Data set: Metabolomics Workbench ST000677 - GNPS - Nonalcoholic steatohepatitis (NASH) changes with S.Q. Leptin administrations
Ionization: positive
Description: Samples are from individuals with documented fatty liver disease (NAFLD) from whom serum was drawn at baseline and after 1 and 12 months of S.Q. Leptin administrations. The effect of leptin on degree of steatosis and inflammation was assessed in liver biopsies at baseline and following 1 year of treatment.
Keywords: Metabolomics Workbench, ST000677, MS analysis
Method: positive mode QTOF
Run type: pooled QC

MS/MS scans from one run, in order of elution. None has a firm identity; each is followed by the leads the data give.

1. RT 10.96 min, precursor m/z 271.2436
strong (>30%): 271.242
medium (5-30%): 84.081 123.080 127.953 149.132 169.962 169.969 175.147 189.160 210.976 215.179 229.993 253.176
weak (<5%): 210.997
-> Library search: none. Formula: undetermined. Precursor loses C4H8 to 215.179. Low-mass fragments fit 149.132 C11H17+.

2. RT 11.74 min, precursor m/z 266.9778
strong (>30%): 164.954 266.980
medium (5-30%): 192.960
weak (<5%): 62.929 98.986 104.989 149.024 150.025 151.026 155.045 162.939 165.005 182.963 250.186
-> Reads as inorganic or metal-containing ion.

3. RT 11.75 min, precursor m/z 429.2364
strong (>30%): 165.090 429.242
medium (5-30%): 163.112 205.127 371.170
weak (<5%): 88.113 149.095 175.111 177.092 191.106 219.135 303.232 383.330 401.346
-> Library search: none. Formula: undetermined. Low-mass fragments fit 88.113 C5H14N+.

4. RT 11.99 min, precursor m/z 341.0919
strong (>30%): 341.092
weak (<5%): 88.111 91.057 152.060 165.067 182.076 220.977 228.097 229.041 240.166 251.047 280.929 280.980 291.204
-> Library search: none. Formula: undetermined. Low-mass fragments fit 88.111 C5H14N+.

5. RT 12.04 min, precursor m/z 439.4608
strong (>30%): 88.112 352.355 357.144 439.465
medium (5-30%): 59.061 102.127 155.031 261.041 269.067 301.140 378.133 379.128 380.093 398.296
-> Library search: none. Formula: undetermined. Low-mass fragments fit 102.127 C6H16N+, 88.112 C5H14N+, 59.061 C2H7N2+.
